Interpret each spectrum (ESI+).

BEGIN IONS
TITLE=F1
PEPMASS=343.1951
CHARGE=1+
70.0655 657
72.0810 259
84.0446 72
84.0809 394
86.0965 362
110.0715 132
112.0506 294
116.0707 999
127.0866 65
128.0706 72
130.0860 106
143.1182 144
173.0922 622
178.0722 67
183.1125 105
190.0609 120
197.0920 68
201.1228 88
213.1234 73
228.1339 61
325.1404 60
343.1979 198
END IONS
Best ion formula, uncertain: C15H27N4O5+. A better scan would help confirm this. RT = 0.7 min.
Peak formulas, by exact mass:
m/z 343.1979 C15H27N4O5+ precursor
m/z 228.1339 C10H18N3O3+ loss of C5H9NO2
m/z 213.1234 C10H17N2O3+ loss of C5H10N2O2
m/z 201.1228 C9H17N2O3+ loss of C6H10N2O2
m/z 197.0920 C9H13N2O3+ loss of C6H14N2O2
m/z 183.1125 C9H15N2O2+ loss of C6H12N2O3
m/z 173.0922 C7H13N2O3+ loss of C8H14N2O2
m/z 143.1182 C7H15N2O+
m/z 130.0860 C6H12NO2+
m/z 128.0706 C6H10NO2+
m/z 127.0866 C6H11N2O+
m/z 116.0707 C5H10NO2+
m/z 112.0506 C4H6N3O+
m/z 110.0715 C5H8N3+
m/z 86.0965 C5H12N+
m/z 84.0809 C5H10N+
m/z 84.0446 C4H6NO+
m/z 72.0810 C4H10N+
m/z 70.0655 C4H8N+

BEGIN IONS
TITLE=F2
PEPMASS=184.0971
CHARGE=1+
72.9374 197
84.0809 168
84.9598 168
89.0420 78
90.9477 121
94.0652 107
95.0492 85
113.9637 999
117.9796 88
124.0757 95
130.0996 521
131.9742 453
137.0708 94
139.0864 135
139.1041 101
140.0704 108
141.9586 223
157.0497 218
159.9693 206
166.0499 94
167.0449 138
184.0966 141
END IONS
Ion formula C9H14NO3+; adduct and structure open. Some main peaks are unassigned, so the spectrum may be mixed. RT = 0.7 min

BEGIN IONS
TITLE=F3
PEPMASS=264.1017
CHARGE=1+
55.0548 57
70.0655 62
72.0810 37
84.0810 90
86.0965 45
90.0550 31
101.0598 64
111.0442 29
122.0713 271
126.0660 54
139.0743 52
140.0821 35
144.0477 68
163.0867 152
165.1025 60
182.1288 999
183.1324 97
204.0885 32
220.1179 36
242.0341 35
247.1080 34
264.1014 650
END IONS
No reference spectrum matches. Formula candidates: C9H18N3O4S+ (82% of fragment height). By mass alone: 126.0660 C5H8N3O+, 84.0810 C5H10N+, 70.0655 C4H8N+, 55.0548 C4H7+. RT = 0.7 min

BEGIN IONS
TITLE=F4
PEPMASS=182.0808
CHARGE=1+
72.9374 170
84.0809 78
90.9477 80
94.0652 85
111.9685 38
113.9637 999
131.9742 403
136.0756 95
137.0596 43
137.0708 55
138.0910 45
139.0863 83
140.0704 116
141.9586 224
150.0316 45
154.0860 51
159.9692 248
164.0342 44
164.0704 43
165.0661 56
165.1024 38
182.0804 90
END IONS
Best ion formula, uncertain: C9H12NO3+. A better scan would help confirm this. Some main peaks are unassigned, so the spectrum may be mixed. RT = 0.7 min

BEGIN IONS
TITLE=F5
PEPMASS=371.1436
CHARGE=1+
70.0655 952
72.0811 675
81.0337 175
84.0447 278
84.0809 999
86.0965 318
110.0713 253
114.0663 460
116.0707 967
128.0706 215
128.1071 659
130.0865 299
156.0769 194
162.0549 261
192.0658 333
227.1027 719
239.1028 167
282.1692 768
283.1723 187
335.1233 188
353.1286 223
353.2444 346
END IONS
Best ion formula, uncertain: C16H23N2O8+. A better scan would help confirm this. RT = 0.7 min.
Peak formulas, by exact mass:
m/z 335.1233 C16H19N2O6+ loss of 2 H2O
m/z 239.1028 C11H15N2O4+ loss of C5H8O4
m/z 227.1027 C10H15N2O4+ loss of C6H8O4
m/z 192.0658 C10H10NO3+ loss of C6H13NO5
m/z 162.0549 C9H8NO2+
m/z 130.0865 C6H12NO2+
m/z 128.1071 C7H14NO+
m/z 128.0706 C6H10NO2+
m/z 116.0707 C5H10NO2+
m/z 86.0965 C5H12N+
m/z 84.0809 C5H10N+
m/z 84.0447 C4H6NO+
m/z 81.0337 C5H5O+
m/z 72.0811 C4H10N+
m/z 70.0655 C4H8N+

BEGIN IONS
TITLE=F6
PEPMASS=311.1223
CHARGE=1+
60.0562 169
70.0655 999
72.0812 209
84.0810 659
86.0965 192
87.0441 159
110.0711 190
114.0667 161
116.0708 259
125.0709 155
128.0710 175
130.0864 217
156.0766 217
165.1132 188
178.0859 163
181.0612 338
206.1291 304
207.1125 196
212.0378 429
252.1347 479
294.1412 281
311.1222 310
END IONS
Ion C12H20N2NaO6+, likely [M+Na]+ of C12H20N2O6; structure open. This ion alone may not settle the call. RT = 0.7 min.
Peak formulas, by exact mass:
m/z 311.1222 C12H20N2NaO6+ precursor
m/z 207.1125 C11H15N2O2+ loss of CH5NaO4
m/z 181.0612 C8H9N2O3+ loss of C4H11NaO3
m/z 178.0859 C10H12NO2+ loss of C2H8NNaO4
m/z 130.0864 C6H12NO2+ loss of C6H8NNaO4
m/z 128.0710 C6H10NO2+ loss of C6H10NNaO4
m/z 125.0709 C6H9N2O+ loss of C6H11NaO5
m/z 116.0708 C5H10NO2+ loss of C7H10NNaO4
m/z 87.0441 C4H7O2+
m/z 86.0965 C5H12N+
m/z 84.0810 C5H10N+
m/z 72.0812 C4H10N+
m/z 70.0655 C4H8N+

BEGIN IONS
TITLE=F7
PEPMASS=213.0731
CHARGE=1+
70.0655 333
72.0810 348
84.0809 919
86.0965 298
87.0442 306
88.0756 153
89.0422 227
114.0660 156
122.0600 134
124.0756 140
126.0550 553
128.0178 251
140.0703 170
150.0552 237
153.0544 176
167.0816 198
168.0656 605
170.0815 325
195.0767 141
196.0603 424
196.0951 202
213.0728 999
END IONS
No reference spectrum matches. No confident formula. By mass alone: 114.0660 C4H8N3O+, 87.0442 C4H7O2+, 70.0655 C4H8N+. Possible markers: 70.0655 (proline immonium). RT = 0.7 min

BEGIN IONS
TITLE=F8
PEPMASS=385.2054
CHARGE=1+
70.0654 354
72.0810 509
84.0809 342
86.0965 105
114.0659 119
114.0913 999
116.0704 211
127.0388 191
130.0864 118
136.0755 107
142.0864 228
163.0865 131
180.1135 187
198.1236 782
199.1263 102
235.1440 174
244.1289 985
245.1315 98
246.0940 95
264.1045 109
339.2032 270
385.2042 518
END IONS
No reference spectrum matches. No confident formula. By mass alone: 130.0864 C6H12NO2+, 116.0704 C5H10NO2+, 114.0659 C4H8N3O+, 86.0965 C5H12N+, 84.0809 C5H10N+, 72.0810 C4H10N+, 70.0654 C4H8N+. Possible markers: 84.0809 (lysine or pipecolate immonium), 70.0654 (proline immonium). RT = 0.7 min

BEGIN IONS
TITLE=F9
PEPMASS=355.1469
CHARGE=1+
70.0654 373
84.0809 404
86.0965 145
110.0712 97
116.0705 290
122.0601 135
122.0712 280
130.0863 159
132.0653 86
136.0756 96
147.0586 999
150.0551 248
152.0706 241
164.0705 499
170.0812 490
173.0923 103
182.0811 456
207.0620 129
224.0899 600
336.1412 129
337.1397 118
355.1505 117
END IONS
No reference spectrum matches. No confident formula. By mass alone: 132.0653 C5H10NO3+, 116.0705 C5H10NO2+, 86.0965 C5H12N+, 84.0809 C5H10N+, 70.0654 C4H8N+. Possible markers: 84.0809 (lysine or pipecolate immonium), 70.0654 (proline immonium). RT = 0.7 min

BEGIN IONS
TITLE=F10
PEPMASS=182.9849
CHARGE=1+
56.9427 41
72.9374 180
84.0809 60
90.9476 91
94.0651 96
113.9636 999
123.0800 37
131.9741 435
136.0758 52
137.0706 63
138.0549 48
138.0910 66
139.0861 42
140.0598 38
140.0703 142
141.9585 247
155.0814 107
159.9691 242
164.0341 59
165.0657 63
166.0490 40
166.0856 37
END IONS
Reads as inorganic or metal-containing ion. RT = 0.8 min

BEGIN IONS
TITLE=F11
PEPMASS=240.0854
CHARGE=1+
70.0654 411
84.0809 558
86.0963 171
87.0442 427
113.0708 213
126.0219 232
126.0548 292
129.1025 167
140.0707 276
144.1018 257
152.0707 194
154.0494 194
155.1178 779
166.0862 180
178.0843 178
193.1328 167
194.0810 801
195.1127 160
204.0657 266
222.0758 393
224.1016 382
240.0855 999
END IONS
Best ion formula, uncertain: C11H14NO5+. RT = 0.8 min.
Peak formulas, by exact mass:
m/z 240.0855 C11H14NO5+ precursor
m/z 222.0758 C11H12NO4+ loss of H2O
m/z 204.0657 C11H10NO3+ loss of 2 H2O
m/z 194.0810 C10H12NO3+ loss of CH2O2
m/z 166.0862 C9H12NO2+ loss of C2H2O3
m/z 154.0494 C7H8NO3+ loss of C4H6O2
m/z 152.0707 C8H10NO2+ loss of C3H4O3
m/z 140.0707 C7H10NO2+ loss of C4H4O3
m/z 126.0548 C6H8NO2+ loss of C5H6O3
m/z 87.0442 C4H7O2+ loss of C7H7NO3
m/z 84.0809 C5H10N+ loss of C6H4O5
m/z 70.0654 C4H8N+ loss of C7H6O5

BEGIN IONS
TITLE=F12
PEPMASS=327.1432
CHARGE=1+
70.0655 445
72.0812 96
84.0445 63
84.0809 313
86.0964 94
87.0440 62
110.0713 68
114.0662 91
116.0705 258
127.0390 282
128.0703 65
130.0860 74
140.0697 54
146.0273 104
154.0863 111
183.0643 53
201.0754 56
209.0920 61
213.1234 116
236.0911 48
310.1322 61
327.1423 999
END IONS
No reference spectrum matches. No confident formula. By mass alone: 116.0705 C5H10NO2+, 87.0440 C4H7O2+, 86.0964 C5H12N+, 84.0809 C5H10N+, 84.0445 C4H6NO+, 72.0812 C4H10N+, 70.0655 C4H8N+. Possible markers: 86.0964 (leucine or isoleucine immonium), 84.0809 (lysine or pipecolate immonium), 70.0655 (proline immonium). RT = 0.8 min

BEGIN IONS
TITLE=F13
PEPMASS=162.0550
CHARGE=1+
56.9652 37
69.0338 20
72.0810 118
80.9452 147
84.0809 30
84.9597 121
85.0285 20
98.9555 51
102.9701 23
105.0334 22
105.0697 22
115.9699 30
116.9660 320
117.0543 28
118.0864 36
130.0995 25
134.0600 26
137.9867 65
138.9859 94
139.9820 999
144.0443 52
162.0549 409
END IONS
Best ion formula, uncertain: C9H8NO2+. May be an in-source fragment. Some main peaks are unassigned, so the spectrum may be mixed. RT = 0.8 min

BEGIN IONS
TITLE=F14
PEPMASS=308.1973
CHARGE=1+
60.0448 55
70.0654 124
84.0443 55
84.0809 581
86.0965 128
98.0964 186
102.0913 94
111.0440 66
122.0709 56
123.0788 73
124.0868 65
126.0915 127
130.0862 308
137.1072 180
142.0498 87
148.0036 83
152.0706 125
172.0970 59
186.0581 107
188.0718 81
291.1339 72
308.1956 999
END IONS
Best ion formula, uncertain: C16H26N3O3+. RT = 0.8 min.
Peak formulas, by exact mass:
m/z 308.1956 C16H26N3O3+ precursor
m/z 172.0970 C8H14NO3+ loss of C8H12N2
m/z 152.0706 C8H10NO2+ loss of C8H16N2O
m/z 142.0498 C6H8NO3+ loss of C10H18N2
m/z 137.1072 C8H13N2+ loss of C8H13NO3
m/z 130.0862 C6H12NO2+ loss of C10H14N2O
m/z 126.0915 C7H12NO+ loss of C9H14N2O2
m/z 124.0868 C6H10N3+ loss of C10H16O3
m/z 123.0788 C6H9N3+•
m/z 122.0709 C6H8N3+ loss of C10H18O3
m/z 111.0440 C6H7O2+ loss of C10H19N3O
m/z 102.0913 C5H12NO+
m/z 98.0964 C6H12N+
m/z 86.0965 C5H12N+
m/z 84.0809 C5H10N+
m/z 84.0443 C4H6NO+
m/z 70.0654 C4H8N+
m/z 60.0448 C2H6NO+

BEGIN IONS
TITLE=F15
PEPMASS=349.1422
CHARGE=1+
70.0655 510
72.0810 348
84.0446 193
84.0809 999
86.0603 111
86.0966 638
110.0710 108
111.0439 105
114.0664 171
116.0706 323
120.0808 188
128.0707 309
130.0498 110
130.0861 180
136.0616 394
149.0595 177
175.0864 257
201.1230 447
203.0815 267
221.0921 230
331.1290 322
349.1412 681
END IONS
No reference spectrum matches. No confident formula. By mass alone: 130.0498 C5H8NO3+, 120.0808 C8H10N+, 116.0706 C5H10NO2+, 110.0710 C5H8N3+, 86.0966 C5H12N+, 86.0603 C4H8NO+, 84.0809 C5H10N+, 84.0446 C4H6NO+, 72.0810 C4H10N+, 70.0655 C4H8N+. Possible markers: 120.0808 (phenylalanine immonium), 86.0966 (leucine or isoleucine immonium), 84.0809 (lysine or pipecolate immonium). RT = 0.8 min

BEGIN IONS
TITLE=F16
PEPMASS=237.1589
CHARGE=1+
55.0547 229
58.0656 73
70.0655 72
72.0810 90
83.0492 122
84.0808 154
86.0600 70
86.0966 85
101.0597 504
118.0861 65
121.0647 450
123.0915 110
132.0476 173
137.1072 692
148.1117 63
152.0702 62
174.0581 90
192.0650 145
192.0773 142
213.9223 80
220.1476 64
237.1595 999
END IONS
Best ion formula, uncertain: C13H21N2O2+. RT = 0.8 min.
Peak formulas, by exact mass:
m/z 237.1595 C13H21N2O2+ precursor
m/z 152.0702 C8H10NO2+ loss of C5H11N
m/z 148.1117 C10H14N+ loss of C3H7NO2
m/z 137.1072 C8H13N2+ loss of C5H8O2
m/z 123.0915 C7H11N2+ loss of C6H10O2
m/z 121.0647 C8H9O+ loss of C5H12N2O
m/z 118.0861 C5H12NO2+ loss of C8H9N
m/z 101.0597 C5H9O2+ loss of C8H12N2
m/z 86.0966 C5H12N+ loss of C8H9NO2
m/z 86.0600 C4H8NO+ loss of C9H13NO
m/z 84.0808 C5H10N+ loss of C8H11NO2
m/z 83.0492 C5H7O+ loss of C8H14N2O
m/z 72.0810 C4H10N+ loss of C9H11NO2
m/z 70.0655 C4H8N+ loss of C9H13NO2
m/z 58.0656 C3H8N+ loss of C10H13NO2
m/z 55.0547 C4H7+ loss of C9H14N2O2

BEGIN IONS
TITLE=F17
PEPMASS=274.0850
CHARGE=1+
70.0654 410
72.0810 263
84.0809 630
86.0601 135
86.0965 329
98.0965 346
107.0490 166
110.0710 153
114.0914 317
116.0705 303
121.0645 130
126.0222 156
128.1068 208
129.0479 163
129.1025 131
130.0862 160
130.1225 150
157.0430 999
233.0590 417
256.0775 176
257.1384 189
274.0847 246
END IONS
Best ion formula, uncertain: C18H12NO2+. A better scan would help confirm this. RT = 0.8 min

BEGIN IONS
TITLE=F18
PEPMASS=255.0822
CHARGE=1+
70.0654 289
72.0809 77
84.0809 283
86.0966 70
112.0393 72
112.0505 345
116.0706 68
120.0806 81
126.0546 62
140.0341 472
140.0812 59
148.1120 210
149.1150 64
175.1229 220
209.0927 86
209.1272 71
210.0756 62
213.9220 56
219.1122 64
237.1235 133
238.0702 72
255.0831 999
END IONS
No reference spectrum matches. No confident formula. RT = 0.8 min

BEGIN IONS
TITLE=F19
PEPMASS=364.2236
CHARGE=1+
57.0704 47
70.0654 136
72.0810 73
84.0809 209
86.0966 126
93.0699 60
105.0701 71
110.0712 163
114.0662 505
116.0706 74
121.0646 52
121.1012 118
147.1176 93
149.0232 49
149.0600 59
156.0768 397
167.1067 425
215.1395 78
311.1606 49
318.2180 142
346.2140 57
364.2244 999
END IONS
Best ion formula, uncertain: C19H30N3O4+. A better scan would help confirm this. RT = 0.8 min.
Peak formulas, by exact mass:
m/z 364.2244 C19H30N3O4+ precursor
m/z 346.2140 C19H28N3O3+ loss of H2O
m/z 318.2180 C18H28N3O2+ loss of CH2O2
m/z 215.1395 C10H19N2O3+ loss of C9H11NO
m/z 167.1067 C10H15O2+ loss of C9H15N3O2
m/z 156.0768 C6H10N3O2+
m/z 149.0600 C9H9O2+
m/z 149.0232 C8H5O3+
m/z 147.1176 C11H15+
m/z 121.0646 C8H9O+
m/z 114.0662 C4H8N3O+
m/z 110.0712 C5H8N3+
m/z 105.0701 C8H9+
m/z 93.0699 C7H9+
m/z 86.0966 C5H12N+
m/z 84.0809 C5H10N+
m/z 72.0810 C4H10N+
m/z 70.0654 C4H8N+
m/z 57.0704 C4H9+

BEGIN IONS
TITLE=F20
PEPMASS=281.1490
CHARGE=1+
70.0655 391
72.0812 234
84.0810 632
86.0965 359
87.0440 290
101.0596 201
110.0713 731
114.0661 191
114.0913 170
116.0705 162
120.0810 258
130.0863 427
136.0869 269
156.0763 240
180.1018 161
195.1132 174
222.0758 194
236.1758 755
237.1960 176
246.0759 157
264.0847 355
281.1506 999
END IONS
Best ion formula, uncertain: C14H21N2O4+. A better scan would help confirm this. RT = 0.8 min.
Peak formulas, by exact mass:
m/z 281.1506 C14H21N2O4+ precursor
m/z 222.0758 C11H12NO4+ loss of C3H9N
m/z 195.1132 C10H15N2O2+ loss of C4H6O2
m/z 180.1018 C10H14NO2+ loss of C4H7NO2
m/z 130.0863 C6H12NO2+ loss of C8H9NO2
m/z 120.0810 C8H10N+ loss of C6H11NO4
m/z 116.0705 C5H10NO2+ loss of C9H11NO2
m/z 114.0913 C6H12NO+ loss of C8H9NO3
m/z 101.0596 C5H9O2+ loss of C9H12N2O2
m/z 87.0440 C4H7O2+ loss of C10H14N2O2
m/z 86.0965 C5H12N+ loss of C9H9NO4
m/z 84.0810 C5H10N+ loss of C9H11NO4
m/z 72.0812 C4H10N+
m/z 70.0655 C4H8N+

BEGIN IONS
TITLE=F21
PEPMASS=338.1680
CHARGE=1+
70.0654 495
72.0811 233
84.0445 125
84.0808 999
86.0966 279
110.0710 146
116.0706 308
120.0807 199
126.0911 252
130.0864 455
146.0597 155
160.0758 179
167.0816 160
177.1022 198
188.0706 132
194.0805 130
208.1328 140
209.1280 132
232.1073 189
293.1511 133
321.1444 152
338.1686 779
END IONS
Ion C14H25N3NaO5+, likely [M+Na]+ of C14H25N3O5; structure open. This ion alone may not settle the call. RT = 0.8 min.
Peak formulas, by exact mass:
m/z 338.1686 C14H25N3NaO5+ precursor
m/z 232.1073 C12H14N3O2+ loss of C2H11NaO3
m/z 209.1280 C11H17N2O2+ loss of C3H8NNaO3
m/z 208.1328 C12H18NO2+ loss of C2H7N2NaO3
m/z 194.0805 C10H12NO3+ loss of C4H13N2NaO2
m/z 188.0706 C11H10NO2+ loss of C3H15N2NaO3
m/z 177.1022 C10H13N2O+ loss of C4H12NNaO4
m/z 167.0816 C8H11N2O2+ loss of C6H14NNaO3
m/z 160.0758 C10H10NO+ loss of C4H15N2NaO4
m/z 146.0597 C9H8NO+ loss of C5H17N2NaO4
m/z 130.0864 C6H12NO2+
m/z 126.0911 C7H12NO+
m/z 120.0807 C8H10N+
m/z 116.0706 C5H10NO2+
m/z 110.0710 C5H8N3+
m/z 86.0966 C5H12N+
m/z 84.0808 C5H10N+
m/z 84.0445 C4H6NO+
m/z 72.0811 C4H10N+
m/z 70.0654 C4H8N+

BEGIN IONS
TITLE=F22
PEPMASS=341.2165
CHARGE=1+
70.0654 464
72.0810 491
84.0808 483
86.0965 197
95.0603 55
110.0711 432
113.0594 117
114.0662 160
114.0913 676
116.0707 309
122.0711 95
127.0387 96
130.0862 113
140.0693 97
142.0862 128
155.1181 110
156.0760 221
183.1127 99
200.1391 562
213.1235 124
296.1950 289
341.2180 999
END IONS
Ion C16H29N4O4+, likely [M+H]+ of C16H28N4O4; structure open. RT = 0.8 min.
Peak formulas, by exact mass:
m/z 341.2180 C16H29N4O4+ precursor
m/z 213.1235 C10H17N2O3+ loss of C6H12N2O
m/z 200.1391 C9H18N3O2+ loss of C7H11NO2
m/z 183.1127 C9H15N2O2+ loss of C7H14N2O2
m/z 156.0760 C6H10N3O2+ loss of C10H19NO2
m/z 155.1181 C8H15N2O+ loss of C8H14N2O3
m/z 142.0862 C7H12NO2+ loss of C9H17N3O2
m/z 140.0693 C5H8N4O+•
m/z 130.0862 C6H12NO2+
m/z 127.0387 C6H7O3+
m/z 122.0711 C6H8N3+
m/z 116.0707 C5H10NO2+
m/z 114.0913 C6H12NO+
m/z 114.0662 C4H8N3O+
m/z 113.0594 C6H9O2+
m/z 110.0711 C5H8N3+
m/z 95.0603 C5H7N2+
m/z 86.0965 C5H12N+
m/z 84.0808 C5H10N+
m/z 72.0810 C4H10N+
m/z 70.0654 C4H8N+

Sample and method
Species: Mus musculus
Mass spectrometer: Q Exactive
Study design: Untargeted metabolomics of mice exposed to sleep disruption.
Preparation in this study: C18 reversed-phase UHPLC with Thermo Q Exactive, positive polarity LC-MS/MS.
Treatment: sleep disruption (group not specified)
Method: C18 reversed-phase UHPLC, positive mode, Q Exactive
Strain: C57BL/6N
Title: ONR MouseStudy
